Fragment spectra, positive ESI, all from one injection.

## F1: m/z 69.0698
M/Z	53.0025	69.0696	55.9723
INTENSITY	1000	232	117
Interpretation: Tentative composition C5H9+. This scan alone may not settle the call. Elutes at 4.6 min.

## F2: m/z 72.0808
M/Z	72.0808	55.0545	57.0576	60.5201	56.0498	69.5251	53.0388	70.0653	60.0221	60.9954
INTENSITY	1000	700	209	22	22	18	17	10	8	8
ion	precursor	C4H7+	-	-	-	-	-	-	-	-
Interpretation: The ion is C4H10N+. Estimated probability 1.00. Elutes at 4.6 min.

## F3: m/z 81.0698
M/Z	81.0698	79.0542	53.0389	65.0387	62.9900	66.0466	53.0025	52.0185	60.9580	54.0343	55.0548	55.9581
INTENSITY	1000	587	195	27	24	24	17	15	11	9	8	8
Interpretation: The ion is C6H9+. Elutes at 4.6 min.

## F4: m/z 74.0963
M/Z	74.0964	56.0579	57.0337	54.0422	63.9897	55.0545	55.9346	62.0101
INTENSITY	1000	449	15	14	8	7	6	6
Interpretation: The ion is C4H12N+. Elutes at 4.5 min.

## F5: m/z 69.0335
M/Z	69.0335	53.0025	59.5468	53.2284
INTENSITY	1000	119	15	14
ion	precursor	C3HO+	-	-
Interpretation: Likely formula C4H4O ([M+H]+, ion C4H5O+). This scan alone may not settle the call. Estimated probability 0.74. Elutes at 4.6 min.
Possible structures (probability): 0.10 Methacrylic acid, C=C(C)C(=O)O as [M+H-H2O]+; 0.03 cyclobutadienol, OC1=CC=C1 as [M+H]+; 0.87 other

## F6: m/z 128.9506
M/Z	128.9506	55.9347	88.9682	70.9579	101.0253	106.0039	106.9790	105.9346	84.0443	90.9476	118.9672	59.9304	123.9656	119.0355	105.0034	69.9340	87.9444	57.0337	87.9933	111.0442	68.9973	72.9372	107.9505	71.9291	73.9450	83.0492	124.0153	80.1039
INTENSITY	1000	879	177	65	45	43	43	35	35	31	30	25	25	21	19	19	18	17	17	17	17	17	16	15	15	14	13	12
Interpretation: Likely inorganic or metal-containing ion. Estimated probability 0.80. Elutes at 4.5 min.

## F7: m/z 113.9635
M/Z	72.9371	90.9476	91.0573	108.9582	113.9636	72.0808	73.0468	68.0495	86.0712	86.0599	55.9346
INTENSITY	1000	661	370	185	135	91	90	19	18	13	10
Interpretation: Likely iron adduct ion: FeC2H4NO+. Estimated probability 0.97. Elutes at 4.5 min.

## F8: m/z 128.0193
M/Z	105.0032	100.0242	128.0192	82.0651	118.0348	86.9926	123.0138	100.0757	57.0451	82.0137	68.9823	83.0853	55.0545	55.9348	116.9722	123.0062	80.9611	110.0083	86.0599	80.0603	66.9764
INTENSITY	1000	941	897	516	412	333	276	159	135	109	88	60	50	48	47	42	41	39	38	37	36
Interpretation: Likely magnesium adduct ion: MgC3H6NO3+. Estimated probability 0.87. Elutes at 4.6 min.

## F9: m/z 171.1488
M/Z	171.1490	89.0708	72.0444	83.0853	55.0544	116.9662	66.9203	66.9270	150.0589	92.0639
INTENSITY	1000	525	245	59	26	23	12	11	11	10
ion	precursor	C3H9N2O+	C3H6NO+	C6H11+	C4H7+	-	-	-	-	-
Interpretation: Likely formula C9H18N2O ([M+H]+, ion C9H19N2O+). Estimated probability 0.90. Elutes at 4.6 min.
Possible structures for C9H18N2O [M+H]+ (probability): 0.28 3-Cyclohexyl-1,1-dimethylurea, CN(C)C(=O)NC1CCCCC1; 0.72 other

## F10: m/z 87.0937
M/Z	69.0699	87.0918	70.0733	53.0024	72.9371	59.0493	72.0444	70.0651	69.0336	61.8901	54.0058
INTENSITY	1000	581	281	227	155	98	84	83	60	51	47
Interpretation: Formula: undetermined. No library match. Elutes at 4.6 min.

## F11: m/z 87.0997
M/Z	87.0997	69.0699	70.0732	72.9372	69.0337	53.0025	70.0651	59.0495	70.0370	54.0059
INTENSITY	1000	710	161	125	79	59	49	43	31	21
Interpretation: The ion is C5H12N+. What was isolated is the M+1 isotope of that ion. Estimated probability 0.98. Elutes at 4.5 min.

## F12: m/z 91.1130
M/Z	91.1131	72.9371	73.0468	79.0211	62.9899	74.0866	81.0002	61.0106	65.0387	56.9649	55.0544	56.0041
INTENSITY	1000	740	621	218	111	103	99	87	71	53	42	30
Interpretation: Losses from the precursor: NH3 to 74.0866. Formula: undetermined. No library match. Elutes at 4.6 min.

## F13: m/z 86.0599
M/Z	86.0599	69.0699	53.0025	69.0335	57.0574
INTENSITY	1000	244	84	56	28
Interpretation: Tentative composition C4H8NO+. This ion alone may not settle the call. Elutes at 4.6 min.

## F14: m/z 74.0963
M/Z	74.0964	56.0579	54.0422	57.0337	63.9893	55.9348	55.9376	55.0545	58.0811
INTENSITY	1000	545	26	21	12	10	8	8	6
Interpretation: The ion is C4H12N+. Elutes at 4.6 min.

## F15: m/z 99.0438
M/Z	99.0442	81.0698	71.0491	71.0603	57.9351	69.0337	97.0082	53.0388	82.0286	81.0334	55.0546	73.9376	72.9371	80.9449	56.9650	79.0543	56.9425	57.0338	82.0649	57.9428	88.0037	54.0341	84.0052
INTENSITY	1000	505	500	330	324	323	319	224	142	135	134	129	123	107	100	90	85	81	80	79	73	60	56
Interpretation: The ion is C5H7O2+. Elutes at 4.6 min.

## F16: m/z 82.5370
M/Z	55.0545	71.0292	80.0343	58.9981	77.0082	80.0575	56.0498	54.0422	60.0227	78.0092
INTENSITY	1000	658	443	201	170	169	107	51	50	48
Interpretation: Formula: undetermined. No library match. Elutes at 4.6 min.

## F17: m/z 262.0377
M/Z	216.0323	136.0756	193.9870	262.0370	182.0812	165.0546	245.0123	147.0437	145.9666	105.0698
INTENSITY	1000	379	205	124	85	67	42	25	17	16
ion	C8H10NO4S+	C8H10NO+ tyrosine immonium	-	precursor	C9H12NO3+ (piece *Oc1ccc(CC(N)C(=O)O)cc1)	C9H9O3+	-	-	-	-
Interpretation: Likely tyrosine O-sulfate, NC(Cc1ccc(OS(=O)(=O)O)cc1)C(=O)O (C9H11NO6S, [M+H]+). Likely class: Carboxylic acids and derivatives. Estimated probability 0.74. Elutes at 4.7 min.
Possible structures for C9H11NO6S [M+H]+ (probability): 0.74 tyrosine O-sulfate, NC(Cc1ccc(OS(=O)(=O)O)cc1)C(=O)O; 0.26 other

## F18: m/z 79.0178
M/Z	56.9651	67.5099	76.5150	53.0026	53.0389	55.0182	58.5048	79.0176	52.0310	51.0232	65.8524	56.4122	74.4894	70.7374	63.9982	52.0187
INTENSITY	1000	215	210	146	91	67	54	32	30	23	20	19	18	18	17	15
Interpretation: The ion is C5H3O+. This ion alone may not settle the call. Much of the strong signal is not assigned to this ion. Elutes at 4.6 min.

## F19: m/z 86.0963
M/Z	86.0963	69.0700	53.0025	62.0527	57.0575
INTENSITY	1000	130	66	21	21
ion	precursor	C5H9+	-	-	-
Interpretation: Likely formula C5H11N ([M+H]+, ion C5H12N+). Estimated probability 0.87. Elutes at 4.6 min.
Possible structures for C5H11N [M+H]+ (probability): 0.43 Piperidine, C1CCNCC1; 0.14 pentan-2-imine, CCCC(C)=N; 0.05 2-methylbutan-1-imine, CCC(C)C=N; 0.03 2-Methylpyrrolidine, CC1CCCN1; 0.35 other

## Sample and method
Source: Homo sapiens
Preparation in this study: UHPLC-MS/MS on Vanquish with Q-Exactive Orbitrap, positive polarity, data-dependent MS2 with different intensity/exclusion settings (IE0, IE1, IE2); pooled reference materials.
Sample metadata: method: LC-MS/MS positive, data-dependent MS2 setting IE0; material: plasma
Project: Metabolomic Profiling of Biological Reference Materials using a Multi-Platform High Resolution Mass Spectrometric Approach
